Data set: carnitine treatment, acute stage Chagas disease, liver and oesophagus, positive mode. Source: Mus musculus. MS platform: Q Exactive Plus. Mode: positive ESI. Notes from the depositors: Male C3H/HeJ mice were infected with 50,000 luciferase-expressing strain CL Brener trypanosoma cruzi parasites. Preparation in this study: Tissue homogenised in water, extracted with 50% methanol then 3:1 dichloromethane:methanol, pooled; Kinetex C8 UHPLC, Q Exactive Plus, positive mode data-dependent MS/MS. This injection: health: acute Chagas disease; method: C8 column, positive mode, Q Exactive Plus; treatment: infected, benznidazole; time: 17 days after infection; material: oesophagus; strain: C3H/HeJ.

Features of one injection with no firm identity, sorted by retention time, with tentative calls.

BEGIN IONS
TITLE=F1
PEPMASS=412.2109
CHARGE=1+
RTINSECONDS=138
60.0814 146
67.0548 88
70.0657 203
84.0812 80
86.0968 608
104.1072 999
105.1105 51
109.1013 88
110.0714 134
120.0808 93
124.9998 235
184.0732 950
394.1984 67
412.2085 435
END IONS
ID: Tentatively the lipid LPC 9:1;O (C17H34NO8P, [M+H]+). Estimated probability 0.74.
Fragment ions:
60.0814: C3H10N+
67.0548: C5H7+
70.0657: C4H8N+
84.0812: C5H10N+
86.0968: C5H12N+
104.1072: C5H14NO+
109.1013: C8H13+
120.0808: C8H10N+
124.9998: C2H6O4P+
184.0732: C5H15NO4P+
394.1984: C17H33NO7P+ (loss of H2O)
412.2085: C17H35NO8P+ (precursor)

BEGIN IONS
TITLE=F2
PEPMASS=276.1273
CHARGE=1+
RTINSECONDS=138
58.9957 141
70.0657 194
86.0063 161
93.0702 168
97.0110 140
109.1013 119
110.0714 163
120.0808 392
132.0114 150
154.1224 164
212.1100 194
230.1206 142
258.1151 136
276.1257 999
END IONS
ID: Tentatively 2-(7-carboxyheptyl)-1,3-thiazolidine-4-carboxylic acid, O=C(O)CCCCCCCC1NC(C(=O)O)CS1 (C12H21NO4S, [M+H]+). Estimated probability 0.69.
Candidates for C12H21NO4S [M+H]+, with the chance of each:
2-(7-carboxyheptyl)-1,3-thiazolidine-4-carboxylic acid, O=C(O)CCCCCCCC1NC(C(=O)O)CS1 (0.69)
none of these (0.31)
Fragment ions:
58.9957: C2H3S+
70.0657: C4H8N+
86.0063: C3H4NS+ (loss of C9H18O4)
93.0702: C7H9+ (loss of C5H13NO4S)
97.0110: C5H5S+ (loss of C7H17NO4)
109.1013: C8H13+ (loss of C4H9NO4S)
120.0808: C8H10N+ (loss of C4H12O4S)
132.0114: C4H6NO2S+ (loss of C8H16O2)
154.1224: C9H16NO+ (loss of C3H6O3S)
212.1100: C11H18NOS+ (loss of CH2O2 + H2O)
230.1206: C11H20NO2S+ (loss of CH2O2)
276.1257: C12H22NO4S+ (precursor)

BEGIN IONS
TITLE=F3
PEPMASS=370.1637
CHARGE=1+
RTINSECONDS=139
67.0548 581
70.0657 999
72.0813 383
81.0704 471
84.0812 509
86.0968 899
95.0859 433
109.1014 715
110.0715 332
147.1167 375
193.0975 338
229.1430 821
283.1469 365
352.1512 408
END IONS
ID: Tentatively the lipid LPE 9:1;O (C14H28NO8P, [M+H]+). A better scan would help confirm this. Estimated probability 0.72.
Fragment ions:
67.0548: C5H7+
70.0657: C4H8N+
72.0813: C4H10N+
81.0704: C6H9+
84.0812: C5H10N+
86.0968: C5H12N+
95.0859: C7H11+
109.1014: C8H13+
147.1167: C11H15+
229.1430: C12H21O4+ (loss of C2H8NO4P)
352.1512: C14H27NO7P+ (loss of H2O)

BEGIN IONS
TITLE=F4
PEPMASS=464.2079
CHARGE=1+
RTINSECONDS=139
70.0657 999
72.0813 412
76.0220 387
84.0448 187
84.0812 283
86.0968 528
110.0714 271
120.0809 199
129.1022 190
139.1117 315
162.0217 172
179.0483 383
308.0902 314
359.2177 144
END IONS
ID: Fragments with one fitting formula: 129.1022 C6H13N2O+, 120.0809 C8H10N+, 110.0714 C5H8N3+, 86.0968 C5H12N+, 84.0812 C5H10N+, 84.0448 C4H6NO+, 72.0813 C4H10N+, 70.0657 C4H8N+.

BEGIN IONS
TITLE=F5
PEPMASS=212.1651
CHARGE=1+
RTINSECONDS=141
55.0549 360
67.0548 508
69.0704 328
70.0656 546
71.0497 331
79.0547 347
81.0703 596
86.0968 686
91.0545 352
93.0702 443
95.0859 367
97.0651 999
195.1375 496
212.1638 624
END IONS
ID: Ion formula probably C12H22NO2+. Estimated probability 0.89.
Fragment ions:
55.0549: C4H7+ (loss of C8H15NO2)
67.0548: C5H7+ (loss of C7H15NO2)
69.0704: C5H9+ (loss of C7H13NO2)
70.0656: C4H8N+ (loss of C8H14O2)
71.0497: C4H7O+ (loss of C8H15NO)
79.0547: C6H7+ (loss of C6H15NO2)
81.0703: C6H9+ (loss of C6H13NO2)
86.0968: C5H12N+ (loss of C7H10O2)
91.0545: C7H7+ (loss of C5H15NO2)
93.0702: C7H9+ (loss of C5H13NO2)
95.0859: C7H11+ (loss of C5H11NO2)
97.0651: C6H9O+ (loss of C6H13NO)
195.1375: C12H19O2+ (loss of NH3)
212.1638: C12H22NO2+ (precursor)

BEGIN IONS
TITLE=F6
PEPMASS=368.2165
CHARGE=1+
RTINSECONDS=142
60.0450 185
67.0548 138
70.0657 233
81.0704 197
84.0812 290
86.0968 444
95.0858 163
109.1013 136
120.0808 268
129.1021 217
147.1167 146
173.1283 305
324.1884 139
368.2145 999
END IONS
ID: Likely formula C16H31N3O5 ([M+Na]+, ion C16H31N3NaO5+). This ion alone may not settle the call. Estimated probability 0.83.
Fragment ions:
60.0450: C2H6NO+
67.0548: C5H7+
70.0657: C4H8N+
81.0704: C6H9+
84.0812: C5H10N+
86.0968: C5H12N+
95.0858: C7H11+
109.1013: C8H13+
120.0808: C8H10N+
129.1021: C6H13N2O+
147.1167: C11H15+
173.1283: C8H17N2O2+ (loss of C8H14NNaO3)
368.2145: C16H31N3NaO5+ (precursor)

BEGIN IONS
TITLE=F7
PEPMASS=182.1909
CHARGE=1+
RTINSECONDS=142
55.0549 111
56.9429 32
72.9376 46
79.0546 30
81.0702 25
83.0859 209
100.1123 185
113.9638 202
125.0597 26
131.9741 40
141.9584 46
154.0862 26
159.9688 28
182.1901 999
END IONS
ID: The ion is C12H24N+.

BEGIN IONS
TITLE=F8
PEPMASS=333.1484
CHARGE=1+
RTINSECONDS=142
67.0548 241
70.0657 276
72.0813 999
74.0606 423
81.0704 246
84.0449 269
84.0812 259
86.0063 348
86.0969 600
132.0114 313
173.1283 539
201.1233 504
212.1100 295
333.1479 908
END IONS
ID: Ion formula probably C14H25N2O5S+. A better scan would help confirm this. Estimated probability 0.79.
Fragment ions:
67.0548: C5H7+
70.0657: C4H8N+
72.0813: C4H10N+
74.0606: C3H8NO+
81.0704: C6H9+
84.0449: C4H6NO+
84.0812: C5H10N+
86.0063: C3H4NS+
86.0969: C5H12N+
132.0114: C4H6NO2S+
173.1283: C8H17N2O2+ (loss of C6H8O3S)
201.1233: C9H17N2O3+ (loss of C5H8O2S)
212.1100: C11H18NOS+ (loss of C3H7NO4)
333.1479: C14H25N2O5S+ (precursor)

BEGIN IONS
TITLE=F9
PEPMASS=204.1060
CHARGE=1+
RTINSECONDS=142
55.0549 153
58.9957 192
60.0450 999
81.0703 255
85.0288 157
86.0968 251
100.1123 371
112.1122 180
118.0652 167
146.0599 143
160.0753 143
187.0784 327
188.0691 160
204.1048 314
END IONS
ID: Likely formula C9H17NO2S ([M+H]+, ion C9H18NO2S+). Likely class: Carboxylic acids and derivatives. A better scan would help confirm this. Estimated probability 0.80.
Candidates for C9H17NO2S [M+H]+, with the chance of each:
2-pentyl-1,3-thiazolidine-4-carboxylic acid, CCCCCC1NC(C(=O)O)CS1 (0.30)
2-pentan-2-yl-1,3-thiazolidine-4-carboxylic acid, CCCC(C)C1NC(C(=O)O)CS1 (0.05)
none of these (0.65)
Fragment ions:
55.0549: C4H7+ (loss of C5H11NO2S)
58.9957: C2H3S+ (loss of C7H15NO2)
60.0450: C2H6NO+ (loss of C7H12OS)
81.0703: C6H9+ (loss of C3H9NO2S)
85.0288: C4H5O2+ (loss of C5H13NS)
86.0968: C5H12N+ (loss of C4H6O2S)
100.1123: C6H14N+ (loss of C3H4O2S)
112.1122: C7H14N+ (loss of C2H4O2S)
118.0652: C8H8N+ (loss of CH10O2S)
187.0784: C9H15O2S+ (loss of NH3)
204.1048: C9H18NO2S+ (precursor)

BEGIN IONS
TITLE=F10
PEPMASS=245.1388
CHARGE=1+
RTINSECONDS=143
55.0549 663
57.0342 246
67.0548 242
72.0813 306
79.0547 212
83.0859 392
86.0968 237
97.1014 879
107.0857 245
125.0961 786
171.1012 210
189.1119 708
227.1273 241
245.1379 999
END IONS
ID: Neutral losses: C6H10O5 to 83.0859. Fragments with one fitting formula: 125.0961 C8H13O+, 107.0857 C8H11+, 97.1014 C7H13+, 86.0968 C5H12N+, 83.0859 C6H11+, 79.0547 C6H7+, 72.0813 C4H10N+, 67.0548 C5H7+, 57.0342 C3H5O+, 55.0549 C4H7+.

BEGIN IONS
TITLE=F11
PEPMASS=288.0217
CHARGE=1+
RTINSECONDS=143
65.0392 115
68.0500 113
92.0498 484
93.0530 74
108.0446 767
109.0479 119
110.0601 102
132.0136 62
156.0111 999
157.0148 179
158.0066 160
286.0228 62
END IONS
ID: Fragments with one fitting formula: 108.0446 C6H6NO+, 68.0500 C4H6N+, 65.0392 C5H5+.

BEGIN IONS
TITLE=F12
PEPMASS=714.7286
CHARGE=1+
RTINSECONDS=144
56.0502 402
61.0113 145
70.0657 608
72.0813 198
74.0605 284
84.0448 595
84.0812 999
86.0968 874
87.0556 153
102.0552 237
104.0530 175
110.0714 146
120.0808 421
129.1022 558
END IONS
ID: Fragments with one fitting formula: 129.1022 C6H13N2O+, 120.0808 C8H10N+, 110.0714 C5H8N3+, 102.0552 C4H8NO2+, 87.0556 C3H7N2O+, 86.0968 C5H12N+, 84.0812 C5H10N+, 84.0448 C4H6NO+, 74.0605 C3H8NO+, 72.0813 C4H10N+, 70.0657 C4H8N+, 56.0502 C3H6N+.

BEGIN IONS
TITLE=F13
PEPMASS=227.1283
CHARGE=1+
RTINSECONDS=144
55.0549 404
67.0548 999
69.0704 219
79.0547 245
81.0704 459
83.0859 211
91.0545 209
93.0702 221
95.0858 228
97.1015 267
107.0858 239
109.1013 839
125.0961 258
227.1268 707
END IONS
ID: Neutral losses: C5H8O4 to 95.0858, C6H10O4 to 81.0704. Fragments with one fitting formula: 125.0961 C8H13O+, 109.1013 C8H13+, 107.0858 C8H11+, 97.1015 C7H13+, 95.0858 C7H11+, 93.0702 C7H9+, 91.0545 C7H7+, 83.0859 C6H11+, 81.0704 C6H9+, 79.0547 C6H7+, 69.0704 C5H9+, 67.0548 C5H7+, 55.0549 C4H7+.

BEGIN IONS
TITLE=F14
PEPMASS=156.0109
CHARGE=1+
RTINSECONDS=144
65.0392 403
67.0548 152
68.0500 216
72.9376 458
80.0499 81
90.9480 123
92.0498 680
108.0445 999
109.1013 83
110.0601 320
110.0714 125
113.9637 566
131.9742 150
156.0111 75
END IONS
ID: Likely formula C6H5NO2S ([M+H]+, ion C6H6NO2S+). Estimated probability 0.80.
Fragment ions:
65.0392: C5H5+ (loss of CHNO2S)
68.0500: C4H6N+ (loss of C2O2S)
80.0499: C5H6N+ (loss of CO2S)
92.0498: C6H6N+ (loss of O2S)
108.0445: C6H6NO+ (loss of OS)
113.9637: C3NO2S+ (loss of C3H6)
156.0111: C6H6NO2S+ (precursor)

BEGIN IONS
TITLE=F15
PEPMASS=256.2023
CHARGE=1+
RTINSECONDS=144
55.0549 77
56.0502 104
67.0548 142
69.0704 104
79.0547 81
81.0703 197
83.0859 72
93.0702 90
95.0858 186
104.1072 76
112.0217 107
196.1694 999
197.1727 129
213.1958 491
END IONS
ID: Formula candidates: C13H26N3O2+, score 0.66. Assuming C13H26N3O2+: main product ions: 213.1958 C12H25N2O+, 196.1694 C12H22NO+, 104.1072 C5H14NO+, 95.0858 C7H11+, 93.0702 C7H9+, 83.0859 C6H11+, 81.0703 C6H9+, 79.0547 C6H7+, 69.0704 C5H9+, 67.0548 C5H7+, 56.0502 C3H6N+, 55.0549 C4H7+.
